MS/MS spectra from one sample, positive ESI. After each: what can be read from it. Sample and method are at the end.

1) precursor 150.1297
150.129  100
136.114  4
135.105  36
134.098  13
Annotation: Best ion formula, uncertain: C10H16N+. This scan alone may not settle the call. tR 2.3 min.
Peaks:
m/z 150.129 C10H16N+ (precursor)
m/z 136.114 C9H14N+ (CH2 lost)
m/z 134.098 C9H12N+ (CH4 lost)

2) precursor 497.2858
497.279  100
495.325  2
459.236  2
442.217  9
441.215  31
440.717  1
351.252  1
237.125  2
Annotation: C28H43NaO4P+; most likely C28H43O4P as [M+Na]+. No structure assigned. Likely class: Organic phosphoric acids and derivatives. This ion alone may not settle the call. tR 4.6 min.
Peaks:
m/z 497.279 C28H43NaO4P+ (precursor)
m/z 441.215 C24H35NaO4P+ (C4H8 lost)

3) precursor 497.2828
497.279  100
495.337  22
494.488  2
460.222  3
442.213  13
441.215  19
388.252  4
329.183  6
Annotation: Composition C28H43NaO4P+; not identified further. This ion alone may not settle the call. tR 4.7 min.

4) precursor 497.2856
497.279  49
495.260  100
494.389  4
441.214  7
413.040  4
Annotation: Best ion formula, uncertain: C28H43NaO4P+. This ion alone may not settle the call. tR 4.8 min.

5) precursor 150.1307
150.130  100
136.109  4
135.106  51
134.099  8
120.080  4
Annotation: Best ion formula, uncertain: C10H16N+. tR 5.0 min.
Peaks:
m/z 150.130 C10H16N+ (precursor)
m/z 134.099 C9H12N+ (CH4 lost)
m/z 120.080 C8H10N+ (C2H6 lost)

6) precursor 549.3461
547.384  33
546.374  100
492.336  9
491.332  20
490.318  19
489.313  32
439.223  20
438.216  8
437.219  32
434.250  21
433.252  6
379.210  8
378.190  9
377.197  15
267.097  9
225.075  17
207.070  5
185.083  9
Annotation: Best ion formula, uncertain: C29H50NaO8+. This scan alone may not settle the call. tR 5.0 min.

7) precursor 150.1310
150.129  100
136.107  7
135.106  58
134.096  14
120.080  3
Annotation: Best ion formula, uncertain: C10H16N+. tR 5.1 min.
Peaks:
m/z 150.129 C10H16N+ (precursor)
m/z 134.096 C9H12N+ (CH4 lost)
m/z 120.080 C8H10N+ (C2H6 lost)

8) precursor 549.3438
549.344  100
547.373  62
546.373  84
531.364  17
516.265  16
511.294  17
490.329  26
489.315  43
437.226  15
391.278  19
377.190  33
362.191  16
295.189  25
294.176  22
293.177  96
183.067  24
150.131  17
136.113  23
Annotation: Best ion formula, uncertain: C29H50NaO8+. This scan alone may not settle the call. tR 5.1 min.

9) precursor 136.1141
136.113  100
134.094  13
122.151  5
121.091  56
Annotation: Composition C9H14N+; not identified further. This scan alone may not settle the call. tR 5.9 min.

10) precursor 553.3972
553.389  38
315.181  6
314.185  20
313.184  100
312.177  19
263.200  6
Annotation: Best ion formula, uncertain: C30H58NaO5S+. This scan alone may not settle the call. tR 6.3 min.
Structure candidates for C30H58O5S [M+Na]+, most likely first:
Didodecyl 3,3'-sulphinylbispropionate, CCCCCCCCCCCCOC(=O)CC[S+]([O-])CCC(=O)OCCCCCCCCCCCC (0.20)
not listed (0.80)

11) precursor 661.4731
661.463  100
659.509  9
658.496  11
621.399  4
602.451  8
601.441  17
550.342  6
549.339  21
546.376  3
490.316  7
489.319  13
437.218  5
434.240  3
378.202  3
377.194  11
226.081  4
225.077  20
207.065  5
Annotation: C37H66NaO8+; most likely C37H66O8 as [M+Na]+. No structure assigned. This scan alone may not settle the call. tR 6.4 min.
Peaks:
m/z 661.463 C37H66NaO8+ (precursor)
m/z 601.441 C35H62NaO6+ (C2H4O2 lost)
m/z 549.339 C29H50NaO8+
m/z 489.319 C27H46NaO6+
m/z 437.218 C21H34NaO8+
m/z 377.194 C19H30NaO6+
m/z 225.077 C11H13O5+

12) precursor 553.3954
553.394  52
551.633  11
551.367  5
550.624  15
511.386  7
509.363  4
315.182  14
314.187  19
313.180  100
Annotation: Best ion formula, uncertain: C30H58NaO5S+. This scan alone may not settle the call. tR 6.4 min.
Peaks:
m/z 553.394 C30H58NaO5S+ (precursor)
m/z 313.180 C15H30NaO3S+
Structure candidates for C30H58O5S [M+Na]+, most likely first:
Didodecyl 3,3'-sulphinylbispropionate, CCCCCCCCCCCCOC(=O)CC[S+]([O-])CCC(=O)OCCCCCCCCCCCC (0.20)
not listed (0.80)

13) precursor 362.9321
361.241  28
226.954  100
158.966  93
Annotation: Likely inorganic or metal-containing ion. This scan alone may not settle the call. tR 8.1 min.

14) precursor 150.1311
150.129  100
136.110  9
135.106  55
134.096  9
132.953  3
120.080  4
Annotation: Best ion formula, uncertain: C10H16N+. tR 8.9 min.
Peaks:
m/z 150.129 C10H16N+ (precursor)
m/z 134.096 C9H12N+ (CH4 lost)
m/z 120.080 C8H10N+ (C2H6 lost)

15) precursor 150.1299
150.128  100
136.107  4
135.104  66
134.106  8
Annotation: Best ion formula, uncertain: C10H16N+. This scan alone may not settle the call. tR 9.6 min.

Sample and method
Listed for the study as a whole: unidentified soil organisms, unidentified plant colonizing microorganisms
Mass spectrometer: micrOTOF-Q II
Preparation in this study: Swabs soaked in ethyl acetate used to sample plant surfaces and soil; extracts analysed by LC-MS on a micrOTOF-Q II.
Material: leaf swab
Extract: ethyl acetate
Title: Tomato Plant 3D Swabs with controls
